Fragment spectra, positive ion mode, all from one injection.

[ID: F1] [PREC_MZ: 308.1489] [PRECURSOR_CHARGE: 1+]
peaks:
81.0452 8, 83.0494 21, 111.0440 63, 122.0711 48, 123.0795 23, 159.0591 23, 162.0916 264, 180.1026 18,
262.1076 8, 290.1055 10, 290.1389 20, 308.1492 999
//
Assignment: Precursor loses C6H10O4 to 162.0916. Formula candidates: C16H22NO5+ 0.90. Assuming C16H22NO5+: fragments: 290.1389 C16H20NO4+, 180.1026 C10H14NO2+, 162.0916 C10H12NO+, 111.0440 C6H7O2+, 83.0494 C5H7O+. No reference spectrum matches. Retention time: 2.0 min.

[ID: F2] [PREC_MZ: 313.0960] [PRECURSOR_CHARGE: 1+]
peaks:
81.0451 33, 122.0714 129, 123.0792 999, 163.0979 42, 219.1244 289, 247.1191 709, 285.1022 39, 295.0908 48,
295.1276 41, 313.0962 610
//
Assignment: By mass alone: 122.0714 C6H8N3+. Formula candidates: C12H17N4O4S+ 0.17. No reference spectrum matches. Retention time: 1.3 min.

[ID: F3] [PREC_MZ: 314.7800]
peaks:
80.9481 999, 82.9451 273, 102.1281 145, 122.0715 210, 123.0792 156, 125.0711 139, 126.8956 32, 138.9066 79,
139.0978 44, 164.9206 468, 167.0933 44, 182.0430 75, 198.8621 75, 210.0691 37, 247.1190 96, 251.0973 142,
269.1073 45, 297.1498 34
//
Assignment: By mass alone: 102.1281 C6H16N+. No formula scored well. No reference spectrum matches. Retention time: 0.6 min.

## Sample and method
Source: Pseudo-nitzschia subpacifica
Acquired on: Q-Exactive
Study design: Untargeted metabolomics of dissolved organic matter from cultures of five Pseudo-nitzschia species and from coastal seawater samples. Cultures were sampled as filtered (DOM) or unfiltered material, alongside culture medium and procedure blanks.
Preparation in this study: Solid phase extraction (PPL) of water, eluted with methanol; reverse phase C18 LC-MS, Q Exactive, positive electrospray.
Material: culture dissolved organic matter
Extract: filtered (DOM)
Data set: Pseudonitzschia Metabolomes
Accession: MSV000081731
